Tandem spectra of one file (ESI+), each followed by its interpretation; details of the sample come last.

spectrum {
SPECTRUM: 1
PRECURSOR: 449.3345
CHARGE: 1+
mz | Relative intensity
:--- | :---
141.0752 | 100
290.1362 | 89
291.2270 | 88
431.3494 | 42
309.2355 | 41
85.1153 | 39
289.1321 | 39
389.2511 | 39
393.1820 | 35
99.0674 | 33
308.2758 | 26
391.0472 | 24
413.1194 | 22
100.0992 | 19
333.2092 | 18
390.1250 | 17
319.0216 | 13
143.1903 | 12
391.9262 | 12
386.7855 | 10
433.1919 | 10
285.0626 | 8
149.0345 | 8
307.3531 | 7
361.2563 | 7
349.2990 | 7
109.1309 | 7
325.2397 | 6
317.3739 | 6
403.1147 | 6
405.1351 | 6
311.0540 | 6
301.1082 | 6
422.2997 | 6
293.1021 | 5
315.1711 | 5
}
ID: Ion formula probably C26H45N2O4+. A better scan would help confirm this. Much of the strong signal is not assigned to this ion. RT = 25.8 min

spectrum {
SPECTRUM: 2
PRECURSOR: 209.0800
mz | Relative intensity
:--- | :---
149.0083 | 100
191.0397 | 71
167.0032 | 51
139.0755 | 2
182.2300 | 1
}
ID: Ion formula probably C11H13O4+. A better scan would help confirm this. Much of the strong signal is not assigned to this ion. RT = 22.8 min

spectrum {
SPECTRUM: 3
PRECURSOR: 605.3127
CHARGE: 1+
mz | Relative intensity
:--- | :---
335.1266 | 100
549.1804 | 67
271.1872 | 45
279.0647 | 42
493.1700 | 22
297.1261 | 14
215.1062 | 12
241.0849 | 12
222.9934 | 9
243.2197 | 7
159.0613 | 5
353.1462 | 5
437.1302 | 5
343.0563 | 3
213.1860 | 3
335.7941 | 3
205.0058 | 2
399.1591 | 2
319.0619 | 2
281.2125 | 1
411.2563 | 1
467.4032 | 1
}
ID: The ion is C33H51O6P2+. A better scan would help confirm this. RT = 20.3 min

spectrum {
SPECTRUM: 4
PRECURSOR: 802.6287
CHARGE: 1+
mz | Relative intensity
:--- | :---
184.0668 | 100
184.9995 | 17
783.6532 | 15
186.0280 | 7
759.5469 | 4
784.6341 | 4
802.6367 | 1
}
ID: Ion formula probably C45H89NO8P+. Much of the strong signal is not assigned to this ion. RT = 22.5 min

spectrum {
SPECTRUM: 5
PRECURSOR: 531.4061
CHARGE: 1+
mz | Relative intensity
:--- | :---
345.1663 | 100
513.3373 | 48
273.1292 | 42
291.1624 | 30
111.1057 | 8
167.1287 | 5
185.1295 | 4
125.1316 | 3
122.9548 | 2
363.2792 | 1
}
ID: Ion formula probably C30H59O5S+. A better scan would help confirm this. Much of the strong signal is not assigned to this ion. RT = 16.5 min

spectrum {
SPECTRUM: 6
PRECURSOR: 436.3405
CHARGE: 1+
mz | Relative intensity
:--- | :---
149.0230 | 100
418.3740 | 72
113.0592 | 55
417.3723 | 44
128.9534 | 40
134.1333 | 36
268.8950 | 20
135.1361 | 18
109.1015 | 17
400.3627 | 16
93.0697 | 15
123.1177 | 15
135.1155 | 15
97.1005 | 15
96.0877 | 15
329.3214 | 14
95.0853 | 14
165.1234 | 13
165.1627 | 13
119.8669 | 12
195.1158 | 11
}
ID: The ion is C26H46NO4+. RT = 11.5 min

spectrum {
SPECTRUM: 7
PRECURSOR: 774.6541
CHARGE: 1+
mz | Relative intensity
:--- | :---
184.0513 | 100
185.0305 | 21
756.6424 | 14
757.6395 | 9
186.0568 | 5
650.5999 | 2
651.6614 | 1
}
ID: A weak lead: SM 39:1;O2, C44H89N2O6P, [M+H]+. The selected precursor is its M+1 isotope peak. (p = 0.67). RT = 22.6 min

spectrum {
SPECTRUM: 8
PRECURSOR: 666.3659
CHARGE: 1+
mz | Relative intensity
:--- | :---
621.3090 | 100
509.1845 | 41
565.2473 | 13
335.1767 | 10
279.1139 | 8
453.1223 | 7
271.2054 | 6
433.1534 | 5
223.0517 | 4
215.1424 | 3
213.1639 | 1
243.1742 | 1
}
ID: Neutral losses: C2H7N to 621.3090. Formula candidates: C35H58NO7P2+, score 0.46. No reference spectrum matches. RT = 12.2 min

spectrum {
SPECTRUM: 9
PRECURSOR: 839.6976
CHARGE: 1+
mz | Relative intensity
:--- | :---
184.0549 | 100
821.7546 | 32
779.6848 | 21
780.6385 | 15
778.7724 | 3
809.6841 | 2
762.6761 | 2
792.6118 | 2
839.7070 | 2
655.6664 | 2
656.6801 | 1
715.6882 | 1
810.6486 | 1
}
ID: Ion formula probably C49H96N2O6P+. A better scan would help confirm this. Much of the strong signal is not assigned to this ion. RT = 23.2 min

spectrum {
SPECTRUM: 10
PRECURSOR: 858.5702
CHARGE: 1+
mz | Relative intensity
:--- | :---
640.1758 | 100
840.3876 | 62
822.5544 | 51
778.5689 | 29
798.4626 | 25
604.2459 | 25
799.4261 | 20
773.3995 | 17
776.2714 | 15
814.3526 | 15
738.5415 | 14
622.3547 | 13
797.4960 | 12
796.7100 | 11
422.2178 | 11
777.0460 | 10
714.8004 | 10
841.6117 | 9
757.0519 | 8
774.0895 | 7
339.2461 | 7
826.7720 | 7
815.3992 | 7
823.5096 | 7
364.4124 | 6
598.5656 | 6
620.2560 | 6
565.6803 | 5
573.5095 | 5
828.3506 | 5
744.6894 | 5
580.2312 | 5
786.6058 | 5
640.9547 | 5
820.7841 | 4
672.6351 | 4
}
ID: Ion formula probably C49H80NO11+. Much of the strong signal is not assigned to this ion. RT = 14.2 min

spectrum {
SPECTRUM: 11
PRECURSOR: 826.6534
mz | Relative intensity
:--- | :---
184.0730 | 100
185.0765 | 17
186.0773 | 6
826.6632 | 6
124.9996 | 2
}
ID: A weak lead: PC O-40:4, C48H90NO7P, [M+H]+. The selected precursor is its M+2 isotope peak. (p = 0.69). RT = 22.9 min

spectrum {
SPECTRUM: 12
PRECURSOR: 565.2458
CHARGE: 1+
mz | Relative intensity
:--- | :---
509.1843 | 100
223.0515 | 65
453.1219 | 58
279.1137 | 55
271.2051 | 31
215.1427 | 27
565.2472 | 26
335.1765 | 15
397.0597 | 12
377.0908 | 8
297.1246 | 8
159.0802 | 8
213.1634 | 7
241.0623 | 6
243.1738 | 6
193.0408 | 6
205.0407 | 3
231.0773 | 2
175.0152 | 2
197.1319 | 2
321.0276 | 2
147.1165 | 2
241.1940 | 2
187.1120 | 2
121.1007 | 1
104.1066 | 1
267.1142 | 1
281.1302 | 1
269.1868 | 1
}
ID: Ion formula probably C29H43O7P2+. (p = 0.58). RT = 12.0 min.
Peak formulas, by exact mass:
- 565.2472 precursor
- 509.1843 C25H35O7P2+ (C4H8 lost)
- 453.1219 C21H27O7P2+
- 397.0597 C17H19O7P2+
- 377.0908 C15H23O7P2+
- 335.1765 C19H28O3P+
- 297.1246 C15H22O4P+
- 279.1137 C15H20O3P+
- 271.2051 C19H27O+
- 243.1738 C17H23O+
- 241.0623 C11H14O4P+
- 223.0515 C11H12O3P+
- 215.1427 C15H19O+
- 213.1634 C16H21+
- 159.0802 C11H11O+

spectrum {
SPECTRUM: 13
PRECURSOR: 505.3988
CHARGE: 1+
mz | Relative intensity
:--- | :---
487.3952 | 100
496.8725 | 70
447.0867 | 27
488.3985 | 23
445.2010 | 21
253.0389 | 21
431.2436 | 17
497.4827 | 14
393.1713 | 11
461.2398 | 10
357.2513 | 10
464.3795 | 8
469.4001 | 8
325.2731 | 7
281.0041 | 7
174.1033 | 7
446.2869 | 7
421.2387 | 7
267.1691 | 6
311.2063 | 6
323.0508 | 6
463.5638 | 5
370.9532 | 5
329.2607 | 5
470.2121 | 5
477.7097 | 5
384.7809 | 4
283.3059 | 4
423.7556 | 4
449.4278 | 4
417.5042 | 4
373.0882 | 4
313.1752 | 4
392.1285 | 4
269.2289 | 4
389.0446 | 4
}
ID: Ion formula probably C30H53N2O4+. RT = 25.1 min

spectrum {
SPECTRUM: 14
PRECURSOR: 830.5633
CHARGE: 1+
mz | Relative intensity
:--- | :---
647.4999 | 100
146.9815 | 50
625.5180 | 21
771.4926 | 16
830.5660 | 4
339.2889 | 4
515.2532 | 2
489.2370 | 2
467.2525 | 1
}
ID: Ion C46H82NNaO8P+, likely [M+Na]+ of C46H82NO8P; structure open. Class: Glycerophospholipids. (p = 0.78). RT = 18.7 min.
Peak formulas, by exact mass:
- 830.5660 precursor
- 771.4926 C43H73NaO8P+ (C3H9N lost)
- 625.5180 C41H69O4+
- 146.9815 C2H5NaO4P+

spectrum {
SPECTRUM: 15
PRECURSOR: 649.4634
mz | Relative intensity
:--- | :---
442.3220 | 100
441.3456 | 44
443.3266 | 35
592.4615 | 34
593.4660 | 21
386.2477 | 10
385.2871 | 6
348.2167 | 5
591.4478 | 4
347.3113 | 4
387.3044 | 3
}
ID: Ion formula probably C42H64O3P+. The selected precursor is its M+2 isotope peak. RT = 24.7 min

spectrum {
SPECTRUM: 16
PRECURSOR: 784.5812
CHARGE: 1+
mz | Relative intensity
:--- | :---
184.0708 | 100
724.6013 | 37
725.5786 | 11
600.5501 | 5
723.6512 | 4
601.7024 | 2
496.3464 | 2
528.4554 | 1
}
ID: Ion formula probably C44H83NO8P+. RT = 20.1 min

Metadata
Sample origin: Homo sapiens
Mass spectrometer: LTQ Velos ETD
Material: blood plasma
Clinical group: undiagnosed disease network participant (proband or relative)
Method: LC-MS/MS lipidomics positive mode
Dataset: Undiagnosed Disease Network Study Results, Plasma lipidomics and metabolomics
